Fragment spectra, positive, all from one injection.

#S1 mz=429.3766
{'93.071','234' = C7H9+; '109.101','154' = C8H13+; '121.098','142'; '129.067','96'; '130.076','147'; '135.083','371'; '137.095','178' = C9H13O+; '149.096','131' = C10H13O+; '160.090','200'; '161.064','180'; '165.092','999' = C10H13O2+; '166.096','102'; '173.099','167'; '177.092','207' = C11H13O2+; '187.112','96' = C13H15O+; '191.106','122' = C12H15O2+; '232.149','102'; '429.373','269' = C29H49O2+ precursor}
Interpretation: Ion formula probably C29H49O2+. A better scan would help confirm this. (p = 0.87). RT 5.0 min.

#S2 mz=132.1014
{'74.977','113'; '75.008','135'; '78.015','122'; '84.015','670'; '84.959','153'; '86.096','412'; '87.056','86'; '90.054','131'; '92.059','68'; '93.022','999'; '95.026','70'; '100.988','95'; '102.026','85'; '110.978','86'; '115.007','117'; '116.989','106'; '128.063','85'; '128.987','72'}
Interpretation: Ion formula probably C6H14NO2+. Much of the strong signal is not assigned to this ion. RT 1.4 min.

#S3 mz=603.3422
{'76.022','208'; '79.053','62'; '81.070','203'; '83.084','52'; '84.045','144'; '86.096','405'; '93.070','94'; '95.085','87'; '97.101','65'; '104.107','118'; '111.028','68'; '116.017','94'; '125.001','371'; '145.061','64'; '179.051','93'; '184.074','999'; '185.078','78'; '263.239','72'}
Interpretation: Low-mass fragments fit 104.107 C5H14NO+, 97.101 C7H13+, 93.070 C7H9+, 86.096 C5H12N+, 84.045 C4H6NO+, 81.070 C6H9+. RT 2.9 min.

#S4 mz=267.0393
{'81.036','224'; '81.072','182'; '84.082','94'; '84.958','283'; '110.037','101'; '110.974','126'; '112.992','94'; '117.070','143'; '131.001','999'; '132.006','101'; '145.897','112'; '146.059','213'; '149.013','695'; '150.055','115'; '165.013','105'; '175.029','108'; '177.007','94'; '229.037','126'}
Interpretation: Low-mass fragments fit 84.082 C5H10N+. RT 1.7 min.

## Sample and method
Organism or sample type: Mus musculus
Instrument: maXis
Study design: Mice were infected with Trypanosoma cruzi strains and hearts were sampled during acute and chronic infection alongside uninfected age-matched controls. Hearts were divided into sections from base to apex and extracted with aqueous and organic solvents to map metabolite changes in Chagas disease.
Health: uninfected control
Material: heart tissue
Study: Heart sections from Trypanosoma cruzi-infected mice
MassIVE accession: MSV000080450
